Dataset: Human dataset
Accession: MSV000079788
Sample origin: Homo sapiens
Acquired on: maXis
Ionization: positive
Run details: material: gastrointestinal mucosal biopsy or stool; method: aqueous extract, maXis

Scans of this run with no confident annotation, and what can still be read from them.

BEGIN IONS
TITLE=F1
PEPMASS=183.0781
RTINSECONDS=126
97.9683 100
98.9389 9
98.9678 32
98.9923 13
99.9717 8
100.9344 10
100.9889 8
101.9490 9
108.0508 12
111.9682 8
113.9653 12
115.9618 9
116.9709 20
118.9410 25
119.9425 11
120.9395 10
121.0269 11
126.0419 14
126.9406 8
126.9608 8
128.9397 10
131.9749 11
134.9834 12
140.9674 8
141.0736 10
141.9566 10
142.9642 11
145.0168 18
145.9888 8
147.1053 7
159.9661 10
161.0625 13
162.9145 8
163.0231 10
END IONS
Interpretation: Tentative composition C6H16O4P+. The call may need more than this one scan. Much of the strong signal is not assigned to this ion.

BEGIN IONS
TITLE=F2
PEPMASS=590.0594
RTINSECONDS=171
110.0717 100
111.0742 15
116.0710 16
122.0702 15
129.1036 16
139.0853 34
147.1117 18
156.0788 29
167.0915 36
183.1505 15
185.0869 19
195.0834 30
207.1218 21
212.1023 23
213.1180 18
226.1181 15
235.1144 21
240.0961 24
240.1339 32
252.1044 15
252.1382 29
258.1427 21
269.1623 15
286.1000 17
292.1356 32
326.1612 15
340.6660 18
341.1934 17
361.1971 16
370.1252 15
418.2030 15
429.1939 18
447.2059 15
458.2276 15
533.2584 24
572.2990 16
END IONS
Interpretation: Small ions: 147.1117 C6H15N2O2+, 116.0710 C5H10NO2+. No confident formula. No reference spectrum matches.

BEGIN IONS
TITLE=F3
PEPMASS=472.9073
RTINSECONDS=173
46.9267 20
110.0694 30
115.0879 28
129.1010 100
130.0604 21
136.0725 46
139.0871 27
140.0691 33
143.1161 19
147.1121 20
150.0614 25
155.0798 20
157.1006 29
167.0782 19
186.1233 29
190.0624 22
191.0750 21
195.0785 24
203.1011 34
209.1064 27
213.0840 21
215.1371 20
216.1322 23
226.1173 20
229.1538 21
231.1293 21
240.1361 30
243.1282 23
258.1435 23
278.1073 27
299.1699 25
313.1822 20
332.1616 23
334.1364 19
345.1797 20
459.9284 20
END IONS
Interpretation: Small ions: 157.1006 C12H13+, 139.0871 C7H11N2O+. No confident formula. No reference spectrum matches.
